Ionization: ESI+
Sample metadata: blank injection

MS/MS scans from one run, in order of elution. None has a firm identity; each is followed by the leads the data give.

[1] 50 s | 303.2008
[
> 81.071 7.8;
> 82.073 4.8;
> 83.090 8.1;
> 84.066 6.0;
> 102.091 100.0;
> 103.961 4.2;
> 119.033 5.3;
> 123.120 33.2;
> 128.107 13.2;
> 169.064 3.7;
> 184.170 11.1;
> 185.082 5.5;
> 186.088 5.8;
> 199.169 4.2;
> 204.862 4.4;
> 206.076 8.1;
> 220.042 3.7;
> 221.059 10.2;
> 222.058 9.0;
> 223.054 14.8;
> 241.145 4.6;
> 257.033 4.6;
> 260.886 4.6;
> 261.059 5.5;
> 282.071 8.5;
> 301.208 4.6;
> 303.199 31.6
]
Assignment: No confident formula. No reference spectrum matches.

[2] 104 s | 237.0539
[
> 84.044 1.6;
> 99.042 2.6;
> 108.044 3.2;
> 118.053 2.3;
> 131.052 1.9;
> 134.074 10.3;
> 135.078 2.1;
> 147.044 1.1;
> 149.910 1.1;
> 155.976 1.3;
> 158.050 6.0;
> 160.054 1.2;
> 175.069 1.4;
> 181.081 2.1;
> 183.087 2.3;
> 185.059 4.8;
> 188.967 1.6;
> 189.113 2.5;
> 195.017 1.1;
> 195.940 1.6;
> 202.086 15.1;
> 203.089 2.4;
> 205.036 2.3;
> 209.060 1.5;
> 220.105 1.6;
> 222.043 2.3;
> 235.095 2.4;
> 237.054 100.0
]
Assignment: Ion formula probably C10H10ClN4O+. This spectrum alone may not be enough to confirm it.

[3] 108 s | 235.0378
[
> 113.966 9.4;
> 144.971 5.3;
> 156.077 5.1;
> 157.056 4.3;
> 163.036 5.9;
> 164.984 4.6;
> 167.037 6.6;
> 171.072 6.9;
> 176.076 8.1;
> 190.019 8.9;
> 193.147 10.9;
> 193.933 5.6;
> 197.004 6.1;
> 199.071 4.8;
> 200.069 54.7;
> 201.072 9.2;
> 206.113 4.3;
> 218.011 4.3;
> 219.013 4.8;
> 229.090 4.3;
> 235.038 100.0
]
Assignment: Ion formula probably C10H8ClN4O+.

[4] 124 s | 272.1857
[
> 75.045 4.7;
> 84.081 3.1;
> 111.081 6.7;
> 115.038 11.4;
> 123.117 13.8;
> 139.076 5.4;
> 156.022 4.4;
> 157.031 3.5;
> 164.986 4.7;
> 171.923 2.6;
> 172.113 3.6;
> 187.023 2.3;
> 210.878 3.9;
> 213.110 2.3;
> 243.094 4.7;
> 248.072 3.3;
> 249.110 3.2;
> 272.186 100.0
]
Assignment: No confident formula. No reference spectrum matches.

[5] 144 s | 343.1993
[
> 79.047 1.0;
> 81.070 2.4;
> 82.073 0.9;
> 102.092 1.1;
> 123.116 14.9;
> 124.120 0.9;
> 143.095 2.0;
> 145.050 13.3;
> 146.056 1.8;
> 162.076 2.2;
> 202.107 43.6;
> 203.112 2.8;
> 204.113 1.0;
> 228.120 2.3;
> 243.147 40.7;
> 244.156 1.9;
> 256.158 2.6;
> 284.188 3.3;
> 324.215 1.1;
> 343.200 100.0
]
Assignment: No confident formula. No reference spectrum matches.

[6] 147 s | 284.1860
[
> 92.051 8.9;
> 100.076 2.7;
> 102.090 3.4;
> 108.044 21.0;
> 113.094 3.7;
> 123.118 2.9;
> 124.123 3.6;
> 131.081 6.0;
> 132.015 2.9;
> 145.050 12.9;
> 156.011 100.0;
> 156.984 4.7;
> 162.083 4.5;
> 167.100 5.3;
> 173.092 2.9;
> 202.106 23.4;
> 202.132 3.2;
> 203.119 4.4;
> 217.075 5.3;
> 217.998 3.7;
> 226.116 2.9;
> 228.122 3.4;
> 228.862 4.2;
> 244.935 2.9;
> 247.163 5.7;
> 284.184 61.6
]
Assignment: No confident formula. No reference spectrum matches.

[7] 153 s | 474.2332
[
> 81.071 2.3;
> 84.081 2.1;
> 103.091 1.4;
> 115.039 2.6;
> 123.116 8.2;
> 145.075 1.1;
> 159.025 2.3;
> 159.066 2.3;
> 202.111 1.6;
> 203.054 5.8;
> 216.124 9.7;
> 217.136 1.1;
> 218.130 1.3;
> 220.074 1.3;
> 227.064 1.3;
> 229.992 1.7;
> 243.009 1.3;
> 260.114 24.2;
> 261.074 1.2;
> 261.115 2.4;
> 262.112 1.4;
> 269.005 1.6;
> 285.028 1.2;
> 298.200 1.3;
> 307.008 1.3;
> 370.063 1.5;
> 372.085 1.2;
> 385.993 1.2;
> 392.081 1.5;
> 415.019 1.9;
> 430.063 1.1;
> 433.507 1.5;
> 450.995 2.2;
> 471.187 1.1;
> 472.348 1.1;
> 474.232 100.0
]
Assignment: No confident formula. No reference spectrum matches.

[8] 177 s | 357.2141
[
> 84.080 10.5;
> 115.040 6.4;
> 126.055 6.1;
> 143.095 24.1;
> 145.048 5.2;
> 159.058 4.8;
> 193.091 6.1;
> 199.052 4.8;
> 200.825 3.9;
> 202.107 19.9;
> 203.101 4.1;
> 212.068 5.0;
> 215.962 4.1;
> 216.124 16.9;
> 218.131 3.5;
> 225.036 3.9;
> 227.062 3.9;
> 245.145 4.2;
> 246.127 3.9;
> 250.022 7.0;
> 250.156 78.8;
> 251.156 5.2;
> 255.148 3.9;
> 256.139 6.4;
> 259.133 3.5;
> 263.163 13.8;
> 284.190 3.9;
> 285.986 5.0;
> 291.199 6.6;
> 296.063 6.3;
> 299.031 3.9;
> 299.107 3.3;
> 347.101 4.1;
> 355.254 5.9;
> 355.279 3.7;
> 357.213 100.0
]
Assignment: No confident formula. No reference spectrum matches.

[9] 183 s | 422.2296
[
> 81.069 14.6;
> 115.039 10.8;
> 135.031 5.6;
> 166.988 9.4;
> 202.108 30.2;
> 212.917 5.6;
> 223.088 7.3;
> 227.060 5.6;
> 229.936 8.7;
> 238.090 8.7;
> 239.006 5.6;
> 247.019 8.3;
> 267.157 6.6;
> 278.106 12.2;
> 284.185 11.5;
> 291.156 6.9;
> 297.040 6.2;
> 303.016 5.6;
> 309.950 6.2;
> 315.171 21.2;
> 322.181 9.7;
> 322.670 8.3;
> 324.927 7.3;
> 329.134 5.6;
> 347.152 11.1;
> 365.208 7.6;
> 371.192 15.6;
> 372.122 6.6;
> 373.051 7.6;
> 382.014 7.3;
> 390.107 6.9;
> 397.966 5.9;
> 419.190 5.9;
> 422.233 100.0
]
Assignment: No confident formula. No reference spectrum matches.

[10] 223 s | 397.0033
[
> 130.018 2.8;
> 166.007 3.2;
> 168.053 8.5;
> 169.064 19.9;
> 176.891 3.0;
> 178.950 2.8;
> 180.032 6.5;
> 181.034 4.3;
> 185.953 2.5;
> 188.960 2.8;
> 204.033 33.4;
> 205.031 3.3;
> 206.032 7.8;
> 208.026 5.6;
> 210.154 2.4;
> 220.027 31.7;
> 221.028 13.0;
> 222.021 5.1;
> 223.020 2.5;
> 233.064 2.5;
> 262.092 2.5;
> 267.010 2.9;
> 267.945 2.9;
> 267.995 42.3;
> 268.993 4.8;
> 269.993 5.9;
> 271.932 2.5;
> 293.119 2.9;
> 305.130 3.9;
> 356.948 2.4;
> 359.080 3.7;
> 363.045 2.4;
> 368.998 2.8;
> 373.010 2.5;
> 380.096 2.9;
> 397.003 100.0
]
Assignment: Ion formula probably C14H11Cl2N6O2S+.
Annotated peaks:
  m/z 166.007 C6H4N3OS+
  m/z 180.032 C8H7ClN3+
  m/z 208.026 C9H7ClN3O+
  m/z 267.010 C10H8ClN4OS+
  m/z 267.945 C5H4Cl2N5O2S+
  m/z 267.995 C10H7ClN3O2S+
  m/z 269.993 C9H6Cl2N5O+
  m/z 271.932 C10H4Cl2NO2S+
  m/z 397.003 precursor

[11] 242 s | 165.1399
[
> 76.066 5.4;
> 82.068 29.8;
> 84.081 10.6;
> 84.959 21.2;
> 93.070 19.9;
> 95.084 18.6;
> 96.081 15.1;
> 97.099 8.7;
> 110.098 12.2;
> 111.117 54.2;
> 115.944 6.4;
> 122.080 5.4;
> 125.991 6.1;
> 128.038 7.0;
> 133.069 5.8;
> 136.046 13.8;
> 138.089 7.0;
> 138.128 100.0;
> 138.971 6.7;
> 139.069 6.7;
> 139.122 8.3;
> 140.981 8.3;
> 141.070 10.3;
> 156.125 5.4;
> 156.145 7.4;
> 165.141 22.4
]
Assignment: Mass differences fit HCN to 138.128. No confident formula. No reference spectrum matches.

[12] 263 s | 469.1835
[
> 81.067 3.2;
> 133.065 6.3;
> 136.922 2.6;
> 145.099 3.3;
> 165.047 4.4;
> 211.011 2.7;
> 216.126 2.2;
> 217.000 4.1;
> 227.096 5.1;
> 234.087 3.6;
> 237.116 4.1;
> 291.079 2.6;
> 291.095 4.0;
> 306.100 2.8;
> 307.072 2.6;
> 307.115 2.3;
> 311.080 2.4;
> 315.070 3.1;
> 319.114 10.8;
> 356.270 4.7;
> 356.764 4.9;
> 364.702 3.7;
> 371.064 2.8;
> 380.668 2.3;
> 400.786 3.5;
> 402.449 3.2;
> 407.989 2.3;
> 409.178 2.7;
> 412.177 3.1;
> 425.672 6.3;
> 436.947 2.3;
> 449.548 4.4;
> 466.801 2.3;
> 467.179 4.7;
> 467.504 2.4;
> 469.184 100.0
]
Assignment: Ion formula probably C24H30NaO8+.

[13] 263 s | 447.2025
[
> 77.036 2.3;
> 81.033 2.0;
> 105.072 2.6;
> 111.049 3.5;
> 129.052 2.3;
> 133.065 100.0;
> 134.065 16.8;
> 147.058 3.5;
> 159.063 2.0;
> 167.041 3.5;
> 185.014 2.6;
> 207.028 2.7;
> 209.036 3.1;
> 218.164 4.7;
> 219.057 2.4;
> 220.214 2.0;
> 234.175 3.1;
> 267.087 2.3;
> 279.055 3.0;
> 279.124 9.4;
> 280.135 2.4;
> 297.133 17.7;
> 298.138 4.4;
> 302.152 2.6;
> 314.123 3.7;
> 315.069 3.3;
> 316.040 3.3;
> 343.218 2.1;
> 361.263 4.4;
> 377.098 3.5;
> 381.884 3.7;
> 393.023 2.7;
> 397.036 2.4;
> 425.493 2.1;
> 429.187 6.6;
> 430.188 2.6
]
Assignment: Ion C25H27N4O4+, likely [M+H]+ of C25H26N4O4; structure open.
Annotated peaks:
  m/z 133.065 C9H9O+
  m/z 218.164 C13H20N3+
  m/z 279.124 C16H15N4O+
  m/z 297.133 C16H17N4O2+

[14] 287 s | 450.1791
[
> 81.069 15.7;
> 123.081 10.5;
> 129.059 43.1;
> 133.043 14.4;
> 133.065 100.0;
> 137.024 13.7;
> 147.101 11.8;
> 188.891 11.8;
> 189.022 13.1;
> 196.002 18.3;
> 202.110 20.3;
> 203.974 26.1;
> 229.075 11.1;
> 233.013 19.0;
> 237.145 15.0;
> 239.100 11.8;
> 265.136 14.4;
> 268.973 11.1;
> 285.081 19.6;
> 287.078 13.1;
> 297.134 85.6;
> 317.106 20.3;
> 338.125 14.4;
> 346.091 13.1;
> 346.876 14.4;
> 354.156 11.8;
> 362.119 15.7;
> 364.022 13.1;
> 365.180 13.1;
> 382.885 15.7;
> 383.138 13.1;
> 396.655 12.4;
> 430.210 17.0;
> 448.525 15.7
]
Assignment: No confident formula. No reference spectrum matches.
